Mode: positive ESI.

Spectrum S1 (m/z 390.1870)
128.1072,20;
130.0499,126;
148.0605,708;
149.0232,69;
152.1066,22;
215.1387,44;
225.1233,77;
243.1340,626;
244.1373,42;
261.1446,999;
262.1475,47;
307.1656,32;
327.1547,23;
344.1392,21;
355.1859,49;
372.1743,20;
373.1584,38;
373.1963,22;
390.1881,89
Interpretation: Tentatively CC(C)CC(NC(=O)CCC(N)C(=O)O)C(=O)NC(CCC(=O)O)C(=O)O or a related isomer (C16H27N3O8, [M+H]+). Likely class: Carboxylic acids and derivatives. (p = 0.52). RT = 0.9 min.
Assigned peaks: 390.1881 C16H28N3O8+ precursor | 261.1446 C11H21N2O5+ | 243.1340 C11H19N2O4+ | 225.1233 C11H17N2O3+ | 215.1387 C10H19N2O3+ | 149.0232 C8H5O3+ | 148.0605 C5H10NO4+ | 130.0499 C5H8NO3+
Possible structures for C16H27N3O8 [M+H]+ (probability): CC(C)CC(NC(=O)CCC(N)C(=O)O)C(=O)NC(CCC(=O)O)C(=O)O (39%) | other (61%)

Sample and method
Source: Streptomyces sp.
Instrument: Q Exactive
Study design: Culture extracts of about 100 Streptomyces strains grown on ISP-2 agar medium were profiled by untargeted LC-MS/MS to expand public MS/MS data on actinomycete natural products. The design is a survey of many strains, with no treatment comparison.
Material: culture extract
Time: 14 days
Method: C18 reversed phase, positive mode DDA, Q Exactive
Extract: methanol
Medium: ISP-2 agar
Title: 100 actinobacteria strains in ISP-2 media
